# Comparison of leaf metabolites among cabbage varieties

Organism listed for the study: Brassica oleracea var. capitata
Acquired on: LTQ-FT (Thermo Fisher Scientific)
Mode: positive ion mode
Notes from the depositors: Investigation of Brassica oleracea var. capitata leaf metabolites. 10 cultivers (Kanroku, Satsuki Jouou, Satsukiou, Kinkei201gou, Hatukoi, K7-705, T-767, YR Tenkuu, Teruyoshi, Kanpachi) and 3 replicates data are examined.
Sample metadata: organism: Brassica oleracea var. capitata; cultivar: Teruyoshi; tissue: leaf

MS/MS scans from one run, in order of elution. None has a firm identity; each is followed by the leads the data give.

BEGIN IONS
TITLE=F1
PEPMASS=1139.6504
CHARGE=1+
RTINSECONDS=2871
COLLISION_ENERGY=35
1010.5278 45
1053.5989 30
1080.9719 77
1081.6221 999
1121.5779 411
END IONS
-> Ion formula probably C60H92KN8O11+. Another ion of the same compound would help confirm this.

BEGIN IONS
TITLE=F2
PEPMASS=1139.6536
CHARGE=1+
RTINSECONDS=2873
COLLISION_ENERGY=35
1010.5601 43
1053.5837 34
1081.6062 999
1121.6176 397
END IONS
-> Likely Aureobasidin A, CCC(C)C1NC(=O)C2CCCN2C(=O)C(Cc2ccccc2)N(C)C(=O)C(Cc2ccccc2)NC(=O)C(C(C)C)N(C)C(=O)C(C(C)CC)OC(=O)C(C(C)(C)O)N(C)C(=O)C(CC(C)C)NC(=O)C(C(C)C)N(C)C1=O or a close isomer (C60H92N8O11, [M+K]+). Another ion of the same compound would help confirm this.

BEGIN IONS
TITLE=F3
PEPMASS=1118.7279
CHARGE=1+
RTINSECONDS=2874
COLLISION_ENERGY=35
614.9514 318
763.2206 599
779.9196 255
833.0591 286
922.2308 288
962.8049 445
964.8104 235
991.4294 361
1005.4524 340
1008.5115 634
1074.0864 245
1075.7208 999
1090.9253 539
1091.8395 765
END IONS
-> Ion formula probably C60H96N9O11+. Another ion of the same compound would help confirm this. Some main peaks are unassigned, so the spectrum may be mixed.

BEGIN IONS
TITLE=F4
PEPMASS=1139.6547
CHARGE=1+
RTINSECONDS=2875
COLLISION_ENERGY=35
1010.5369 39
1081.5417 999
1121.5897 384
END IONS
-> Ion formula probably C60H92KN8O11+. Another ion of the same compound would help confirm this. Some main peaks are unassigned, so the spectrum may be mixed.

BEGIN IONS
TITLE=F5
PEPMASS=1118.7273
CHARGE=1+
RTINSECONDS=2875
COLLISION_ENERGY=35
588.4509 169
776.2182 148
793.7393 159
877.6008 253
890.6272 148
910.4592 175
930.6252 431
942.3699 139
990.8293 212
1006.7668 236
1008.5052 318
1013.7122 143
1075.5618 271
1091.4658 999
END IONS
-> Ion formula probably C60H96N9O11+. Another ion of the same compound would help confirm this. Some main peaks are unassigned, so the spectrum may be mixed.

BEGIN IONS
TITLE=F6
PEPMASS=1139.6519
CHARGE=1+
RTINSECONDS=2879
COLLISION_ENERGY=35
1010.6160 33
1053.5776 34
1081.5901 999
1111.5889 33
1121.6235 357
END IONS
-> Likely Aureobasidin A, CCC(C)C1NC(=O)C2CCCN2C(=O)C(Cc2ccccc2)N(C)C(=O)C(Cc2ccccc2)NC(=O)C(C(C)C)N(C)C(=O)C(C(C)CC)OC(=O)C(C(C)(C)O)N(C)C(=O)C(CC(C)C)NC(=O)C(C(C)C)N(C)C1=O or a close isomer (C60H92N8O11, [M+K]+). Another ion of the same compound would help confirm this.
Fragment ions: 1081.5901 C58H86KN6O11+

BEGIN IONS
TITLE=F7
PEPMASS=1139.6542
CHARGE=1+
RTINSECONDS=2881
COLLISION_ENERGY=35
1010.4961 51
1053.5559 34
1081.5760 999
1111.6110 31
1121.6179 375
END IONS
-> Likely Aureobasidin A, CCC(C)C1NC(=O)C2CCCN2C(=O)C(Cc2ccccc2)N(C)C(=O)C(Cc2ccccc2)NC(=O)C(C(C)C)N(C)C(=O)C(C(C)CC)OC(=O)C(C(C)(C)O)N(C)C(=O)C(CC(C)C)NC(=O)C(C(C)C)N(C)C1=O or a close isomer (C60H92N8O11, [M+K]+). Another ion of the same compound would help confirm this.
Fragment ions: 1010.4961 C52H73KN7O11+; 1081.5760 C56H82KN8O11+

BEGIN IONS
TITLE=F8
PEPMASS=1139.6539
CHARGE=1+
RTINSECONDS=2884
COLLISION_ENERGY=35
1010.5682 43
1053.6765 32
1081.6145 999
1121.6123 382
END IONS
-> Likely Aureobasidin A, CCC(C)C1NC(=O)C2CCCN2C(=O)C(Cc2ccccc2)N(C)C(=O)C(Cc2ccccc2)NC(=O)C(C(C)C)N(C)C(=O)C(C(C)CC)OC(=O)C(C(C)(C)O)N(C)C(=O)C(CC(C)C)NC(=O)C(C(C)C)N(C)C1=O or a close isomer (C60H92N8O11, [M+K]+). Another ion of the same compound would help confirm this.

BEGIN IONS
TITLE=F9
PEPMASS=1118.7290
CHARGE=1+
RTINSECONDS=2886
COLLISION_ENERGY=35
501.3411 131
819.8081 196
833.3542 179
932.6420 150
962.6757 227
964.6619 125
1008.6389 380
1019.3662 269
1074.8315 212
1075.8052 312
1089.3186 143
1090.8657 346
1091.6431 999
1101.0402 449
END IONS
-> Ion formula probably C60H96N9O11+. Another ion of the same compound would help confirm this. Some main peaks are unassigned, so the spectrum may be mixed.

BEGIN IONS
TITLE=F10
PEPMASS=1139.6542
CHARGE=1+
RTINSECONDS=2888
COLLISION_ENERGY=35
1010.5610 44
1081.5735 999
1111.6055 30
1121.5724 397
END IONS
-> Likely Aureobasidin A, CCC(C)C1NC(=O)C2CCCN2C(=O)C(Cc2ccccc2)N(C)C(=O)C(Cc2ccccc2)NC(=O)C(C(C)C)N(C)C(=O)C(C(C)CC)OC(=O)C(C(C)(C)O)N(C)C(=O)C(CC(C)C)NC(=O)C(C(C)C)N(C)C1=O or a close isomer (C60H92N8O11, [M+K]+). Another ion of the same compound would help confirm this.
Fragment ions: 1081.5735 C56H82KN8O11+

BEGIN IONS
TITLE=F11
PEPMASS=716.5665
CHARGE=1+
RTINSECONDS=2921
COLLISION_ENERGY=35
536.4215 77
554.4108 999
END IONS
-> Ion formula probably C40H78NO9+. A better scan would help confirm this. Some main peaks are unassigned, so the spectrum may be mixed.

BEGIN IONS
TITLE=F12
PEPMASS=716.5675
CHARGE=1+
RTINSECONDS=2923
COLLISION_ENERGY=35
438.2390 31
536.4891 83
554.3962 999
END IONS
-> Ion formula probably C40H78NO9+. A better scan would help confirm this. Some main peaks are unassigned, so the spectrum may be mixed.

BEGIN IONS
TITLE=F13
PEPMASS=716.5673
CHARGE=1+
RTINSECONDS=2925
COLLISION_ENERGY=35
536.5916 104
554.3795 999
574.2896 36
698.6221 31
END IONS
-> Ion formula probably C40H78NO9+. A better scan would help confirm this. Some main peaks are unassigned, so the spectrum may be mixed.

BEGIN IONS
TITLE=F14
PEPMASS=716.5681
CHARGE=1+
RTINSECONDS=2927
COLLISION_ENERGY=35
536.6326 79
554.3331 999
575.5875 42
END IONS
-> Ion formula probably C40H78NO9+. A better scan would help confirm this. Some main peaks are unassigned, so the spectrum may be mixed.

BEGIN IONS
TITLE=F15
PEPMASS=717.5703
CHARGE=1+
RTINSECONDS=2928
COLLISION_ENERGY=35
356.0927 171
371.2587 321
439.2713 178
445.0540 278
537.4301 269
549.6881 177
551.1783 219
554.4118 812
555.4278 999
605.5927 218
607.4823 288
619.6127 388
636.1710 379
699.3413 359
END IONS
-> Ion formula probably C40H78NO9+. What was isolated is the M+1 isotope of that ion.

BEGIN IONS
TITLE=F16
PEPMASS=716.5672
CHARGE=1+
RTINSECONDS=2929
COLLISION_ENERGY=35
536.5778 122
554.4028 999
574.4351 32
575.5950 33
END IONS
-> Ion formula probably C40H78NO9+. A better scan would help confirm this. Some main peaks are unassigned, so the spectrum may be mixed.

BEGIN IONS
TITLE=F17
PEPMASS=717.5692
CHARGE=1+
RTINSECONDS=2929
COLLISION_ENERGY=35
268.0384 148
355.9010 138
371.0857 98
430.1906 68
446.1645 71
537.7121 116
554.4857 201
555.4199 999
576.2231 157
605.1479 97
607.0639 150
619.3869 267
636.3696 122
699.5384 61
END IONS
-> Ion formula probably C40H78NO9+. What was isolated is the M+1 isotope of that ion.

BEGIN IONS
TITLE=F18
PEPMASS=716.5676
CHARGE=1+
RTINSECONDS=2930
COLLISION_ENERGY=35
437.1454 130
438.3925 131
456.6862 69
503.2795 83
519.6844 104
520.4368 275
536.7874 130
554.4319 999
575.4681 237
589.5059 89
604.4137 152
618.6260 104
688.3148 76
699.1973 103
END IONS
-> Ion formula probably C40H78NO9+. A better scan would help confirm this. Some main peaks are unassigned, so the spectrum may be mixed.

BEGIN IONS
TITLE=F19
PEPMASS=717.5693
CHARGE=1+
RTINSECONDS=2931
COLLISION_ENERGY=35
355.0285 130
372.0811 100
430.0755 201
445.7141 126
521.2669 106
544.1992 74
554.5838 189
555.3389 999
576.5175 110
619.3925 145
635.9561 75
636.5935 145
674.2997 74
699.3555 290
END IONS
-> Ion formula probably C40H78NO9+. What was isolated is the M+1 isotope of that ion.

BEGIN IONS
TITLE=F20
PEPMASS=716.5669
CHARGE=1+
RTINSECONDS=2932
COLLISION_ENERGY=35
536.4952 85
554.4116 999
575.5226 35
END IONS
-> Ion formula probably C40H78NO9+. Some main peaks are unassigned, so the spectrum may be mixed.

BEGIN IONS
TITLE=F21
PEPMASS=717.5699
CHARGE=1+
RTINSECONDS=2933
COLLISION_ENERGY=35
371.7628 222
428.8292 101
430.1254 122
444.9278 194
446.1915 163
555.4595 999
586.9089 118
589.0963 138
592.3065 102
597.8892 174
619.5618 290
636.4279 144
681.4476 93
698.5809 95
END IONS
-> Ion formula probably C40H78NO9+. What was isolated is the M+1 isotope of that ion.

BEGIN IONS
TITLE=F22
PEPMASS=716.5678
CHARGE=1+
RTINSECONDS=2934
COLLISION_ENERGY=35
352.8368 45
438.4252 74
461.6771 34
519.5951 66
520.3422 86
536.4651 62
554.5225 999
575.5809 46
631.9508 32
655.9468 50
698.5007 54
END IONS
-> Ion formula probably C40H78NO9+. A better scan would help confirm this.
Fragment ions: 536.4651 C33H62NO4+; 575.5809 C39H75O2+

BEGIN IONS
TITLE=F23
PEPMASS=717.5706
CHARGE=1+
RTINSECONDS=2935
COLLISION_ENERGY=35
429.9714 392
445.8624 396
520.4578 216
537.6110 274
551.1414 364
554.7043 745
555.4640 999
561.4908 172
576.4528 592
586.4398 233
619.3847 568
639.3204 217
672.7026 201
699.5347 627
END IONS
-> Ion formula probably C40H78NO9+. What was isolated is the M+1 isotope of that ion.

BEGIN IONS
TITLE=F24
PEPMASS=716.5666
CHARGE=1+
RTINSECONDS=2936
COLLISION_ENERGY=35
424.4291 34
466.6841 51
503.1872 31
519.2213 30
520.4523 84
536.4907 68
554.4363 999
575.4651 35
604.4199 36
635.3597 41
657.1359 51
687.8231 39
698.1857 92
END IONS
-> Ion formula probably C40H78NO9+. A better scan would help confirm this.
Fragment ions: 520.4523 C29H62NO6+; 554.4363 C32H60NO6+

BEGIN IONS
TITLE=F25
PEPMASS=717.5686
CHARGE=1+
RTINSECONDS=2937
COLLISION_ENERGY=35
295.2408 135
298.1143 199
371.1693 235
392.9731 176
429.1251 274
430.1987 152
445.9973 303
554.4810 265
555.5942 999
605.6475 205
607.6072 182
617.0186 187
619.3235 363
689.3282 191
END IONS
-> Ion formula probably C40H78NO9+. What was isolated is the M+1 isotope of that ion.

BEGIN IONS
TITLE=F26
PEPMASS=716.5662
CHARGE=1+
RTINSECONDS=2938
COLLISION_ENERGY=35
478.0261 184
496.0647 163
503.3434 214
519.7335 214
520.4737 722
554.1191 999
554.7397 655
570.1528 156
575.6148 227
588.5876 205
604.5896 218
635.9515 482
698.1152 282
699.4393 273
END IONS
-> Ion formula probably C40H78NO9+. A better scan would help confirm this. Some main peaks are unassigned, so the spectrum may be mixed.

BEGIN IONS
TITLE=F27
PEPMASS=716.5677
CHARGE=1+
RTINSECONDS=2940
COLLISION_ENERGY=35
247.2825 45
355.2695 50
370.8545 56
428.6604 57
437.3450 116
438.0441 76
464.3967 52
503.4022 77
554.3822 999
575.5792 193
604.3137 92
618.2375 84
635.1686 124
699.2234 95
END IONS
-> Ion formula probably C40H78NO9+. A better scan would help confirm this. Some main peaks are unassigned, so the spectrum may be mixed.

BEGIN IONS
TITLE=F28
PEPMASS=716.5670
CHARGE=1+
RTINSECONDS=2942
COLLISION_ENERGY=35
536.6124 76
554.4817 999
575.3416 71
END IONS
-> Ion formula probably C40H78NO9+. A better scan would help confirm this.
Fragment ions: 554.4817 C33H64NO5+

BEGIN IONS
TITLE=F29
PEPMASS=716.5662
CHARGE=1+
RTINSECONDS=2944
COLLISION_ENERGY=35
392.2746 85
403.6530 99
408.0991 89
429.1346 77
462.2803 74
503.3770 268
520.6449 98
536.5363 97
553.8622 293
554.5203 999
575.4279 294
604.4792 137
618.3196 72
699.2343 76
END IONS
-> Ion formula probably C40H78NO9+. A better scan would help confirm this.
